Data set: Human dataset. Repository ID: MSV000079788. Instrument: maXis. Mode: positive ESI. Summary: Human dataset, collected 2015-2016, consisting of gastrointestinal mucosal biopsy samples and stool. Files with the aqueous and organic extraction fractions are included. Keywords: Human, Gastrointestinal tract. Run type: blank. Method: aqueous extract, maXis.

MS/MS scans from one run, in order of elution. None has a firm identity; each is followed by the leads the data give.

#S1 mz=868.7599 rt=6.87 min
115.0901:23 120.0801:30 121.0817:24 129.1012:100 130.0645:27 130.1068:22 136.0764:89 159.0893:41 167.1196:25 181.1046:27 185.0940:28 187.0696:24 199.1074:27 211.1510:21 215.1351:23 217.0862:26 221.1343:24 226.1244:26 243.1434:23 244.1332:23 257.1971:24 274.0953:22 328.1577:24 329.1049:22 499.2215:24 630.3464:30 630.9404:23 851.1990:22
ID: Fragments with one fitting formula: 136.0764 C8H10NO+, 130.0645 C9H8N+, 120.0801 C8H10N+.

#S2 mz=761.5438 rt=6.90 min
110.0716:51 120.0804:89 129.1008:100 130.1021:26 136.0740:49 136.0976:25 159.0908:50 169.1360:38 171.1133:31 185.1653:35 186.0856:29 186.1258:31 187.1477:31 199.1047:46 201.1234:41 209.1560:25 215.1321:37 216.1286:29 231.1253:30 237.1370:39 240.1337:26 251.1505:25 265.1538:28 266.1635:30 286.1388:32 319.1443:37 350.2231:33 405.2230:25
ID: Fragments with one fitting formula: 120.0804 C8H10N+.

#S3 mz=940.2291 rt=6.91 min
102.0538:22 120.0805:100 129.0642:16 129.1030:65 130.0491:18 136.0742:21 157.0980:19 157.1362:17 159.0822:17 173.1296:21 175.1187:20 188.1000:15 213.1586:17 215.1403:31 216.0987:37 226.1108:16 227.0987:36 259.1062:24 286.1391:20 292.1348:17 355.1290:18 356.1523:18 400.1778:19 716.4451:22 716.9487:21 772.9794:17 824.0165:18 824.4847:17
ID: Fragments with one fitting formula: 129.1030 C6H13N2O+, 120.0805 C8H10N+, 102.0538 C4H8NO2+.

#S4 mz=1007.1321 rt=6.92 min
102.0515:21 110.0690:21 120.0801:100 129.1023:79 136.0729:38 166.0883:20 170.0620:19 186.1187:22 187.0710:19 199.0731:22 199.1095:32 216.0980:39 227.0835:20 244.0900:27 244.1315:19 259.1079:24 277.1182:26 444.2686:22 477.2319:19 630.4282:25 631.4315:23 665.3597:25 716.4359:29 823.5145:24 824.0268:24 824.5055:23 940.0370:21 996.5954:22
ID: Fragments with one fitting formula: 120.0801 C8H10N+.

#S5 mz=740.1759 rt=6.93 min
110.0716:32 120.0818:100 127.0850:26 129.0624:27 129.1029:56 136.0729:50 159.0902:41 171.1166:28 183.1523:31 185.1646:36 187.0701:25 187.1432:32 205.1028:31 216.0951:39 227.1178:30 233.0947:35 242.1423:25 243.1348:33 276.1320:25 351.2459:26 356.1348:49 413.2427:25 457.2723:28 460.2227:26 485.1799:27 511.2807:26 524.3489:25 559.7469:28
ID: Fragments with one fitting formula: 171.1166 C13H15+, 129.1029 C6H13N2O+.

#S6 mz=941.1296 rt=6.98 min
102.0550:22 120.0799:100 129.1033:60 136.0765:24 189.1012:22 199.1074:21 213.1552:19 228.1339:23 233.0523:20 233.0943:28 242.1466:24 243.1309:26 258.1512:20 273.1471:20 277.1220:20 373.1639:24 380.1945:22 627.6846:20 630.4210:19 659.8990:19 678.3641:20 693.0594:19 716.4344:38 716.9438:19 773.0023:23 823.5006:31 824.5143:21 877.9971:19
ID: Fragments with one fitting formula: 136.0765 C8H10NO+, 102.0550 C4H8NO2+.

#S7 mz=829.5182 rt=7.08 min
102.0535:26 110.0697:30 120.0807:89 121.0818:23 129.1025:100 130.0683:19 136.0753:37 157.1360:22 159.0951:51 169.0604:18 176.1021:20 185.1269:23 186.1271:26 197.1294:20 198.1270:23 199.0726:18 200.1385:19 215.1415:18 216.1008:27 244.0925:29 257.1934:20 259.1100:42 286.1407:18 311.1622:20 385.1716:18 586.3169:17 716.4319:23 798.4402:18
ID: Fragments with one fitting formula: 120.0807 C8H10N+, 102.0535 C4H8NO2+.

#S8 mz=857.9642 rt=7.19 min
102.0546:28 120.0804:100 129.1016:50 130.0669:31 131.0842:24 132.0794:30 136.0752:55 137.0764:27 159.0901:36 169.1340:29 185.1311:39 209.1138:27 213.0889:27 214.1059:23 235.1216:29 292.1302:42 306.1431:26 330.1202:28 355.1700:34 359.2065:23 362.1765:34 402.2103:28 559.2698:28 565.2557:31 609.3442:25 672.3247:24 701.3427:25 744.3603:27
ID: Fragments with one fitting formula: 169.1340 C9H17N2O+, 120.0804 C8H10N+, 102.0546 C4H8NO2+.

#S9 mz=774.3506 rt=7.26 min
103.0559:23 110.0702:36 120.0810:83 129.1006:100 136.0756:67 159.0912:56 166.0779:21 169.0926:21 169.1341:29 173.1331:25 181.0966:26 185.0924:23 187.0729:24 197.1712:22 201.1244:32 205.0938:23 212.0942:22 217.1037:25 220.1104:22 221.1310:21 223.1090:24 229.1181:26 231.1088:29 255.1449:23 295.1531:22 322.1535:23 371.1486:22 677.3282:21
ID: Fragments with one fitting formula: 169.1341 C9H17N2O+, 120.0810 C8H10N+.

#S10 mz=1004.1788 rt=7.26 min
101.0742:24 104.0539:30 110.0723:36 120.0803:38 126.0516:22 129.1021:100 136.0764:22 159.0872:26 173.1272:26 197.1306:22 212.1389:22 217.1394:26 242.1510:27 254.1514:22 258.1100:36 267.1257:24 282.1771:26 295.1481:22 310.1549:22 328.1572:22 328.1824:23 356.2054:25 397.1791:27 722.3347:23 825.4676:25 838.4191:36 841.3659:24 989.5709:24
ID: Fragments with one fitting formula: 136.0764 C8H10NO+, 120.0803 C8H10N+.

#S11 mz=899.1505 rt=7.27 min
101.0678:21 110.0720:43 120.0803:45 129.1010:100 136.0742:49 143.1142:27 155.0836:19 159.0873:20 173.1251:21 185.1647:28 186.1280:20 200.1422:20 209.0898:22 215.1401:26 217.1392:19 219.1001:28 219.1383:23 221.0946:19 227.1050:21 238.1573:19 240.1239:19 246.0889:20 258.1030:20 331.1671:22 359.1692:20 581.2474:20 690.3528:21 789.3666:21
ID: Fragments with one fitting formula: 120.0803 C8H10N+.

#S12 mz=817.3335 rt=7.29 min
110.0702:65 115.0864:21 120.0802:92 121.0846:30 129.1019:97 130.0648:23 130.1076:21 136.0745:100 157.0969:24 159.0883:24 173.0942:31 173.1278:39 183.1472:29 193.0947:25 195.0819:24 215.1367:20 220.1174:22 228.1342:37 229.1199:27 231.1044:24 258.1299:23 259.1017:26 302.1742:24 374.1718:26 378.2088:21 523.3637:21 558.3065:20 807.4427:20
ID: Fragments with one fitting formula: 130.0648 C9H8N+, 120.0802 C8H10N+, 115.0864 C5H11N2O+.

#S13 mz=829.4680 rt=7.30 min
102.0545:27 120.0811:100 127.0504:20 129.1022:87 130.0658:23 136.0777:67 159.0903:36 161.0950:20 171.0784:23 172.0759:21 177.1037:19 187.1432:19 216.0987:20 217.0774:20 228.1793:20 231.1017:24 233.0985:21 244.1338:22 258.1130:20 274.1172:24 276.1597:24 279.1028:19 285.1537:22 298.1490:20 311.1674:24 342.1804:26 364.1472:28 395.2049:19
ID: Fragments with one fitting formula: 130.0658 C9H8N+, 120.0811 C8H10N+, 102.0545 C4H8NO2+.

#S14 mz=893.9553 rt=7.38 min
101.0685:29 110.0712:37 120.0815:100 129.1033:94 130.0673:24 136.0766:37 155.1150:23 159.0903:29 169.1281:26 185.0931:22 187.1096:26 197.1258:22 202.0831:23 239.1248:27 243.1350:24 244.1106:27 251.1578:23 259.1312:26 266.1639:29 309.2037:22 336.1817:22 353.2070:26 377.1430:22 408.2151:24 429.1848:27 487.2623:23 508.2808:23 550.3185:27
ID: Fragments with one fitting formula: 136.0766 C8H10NO+, 120.0815 C8H10N+.

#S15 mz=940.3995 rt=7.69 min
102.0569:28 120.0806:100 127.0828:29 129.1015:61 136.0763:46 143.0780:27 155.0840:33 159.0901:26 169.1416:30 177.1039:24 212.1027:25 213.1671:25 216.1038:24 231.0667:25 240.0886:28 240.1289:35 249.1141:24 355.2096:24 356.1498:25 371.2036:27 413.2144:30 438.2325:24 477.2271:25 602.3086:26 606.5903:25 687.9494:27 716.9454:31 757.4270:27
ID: Fragments with one fitting formula: 136.0763 C8H10NO+, 120.0806 C8H10N+.

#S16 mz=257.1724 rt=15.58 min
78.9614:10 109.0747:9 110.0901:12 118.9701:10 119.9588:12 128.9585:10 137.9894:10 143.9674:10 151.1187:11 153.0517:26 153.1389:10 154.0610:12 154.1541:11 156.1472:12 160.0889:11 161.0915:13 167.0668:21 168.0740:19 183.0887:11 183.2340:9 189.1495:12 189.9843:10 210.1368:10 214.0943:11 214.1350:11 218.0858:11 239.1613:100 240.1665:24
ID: Precursor loses H2O to 239.1613. Fragments with one fitting formula: 153.1389 C9H17N2+. Formula candidates: C10H21N6O2+ (score 0.14, explains 42%).
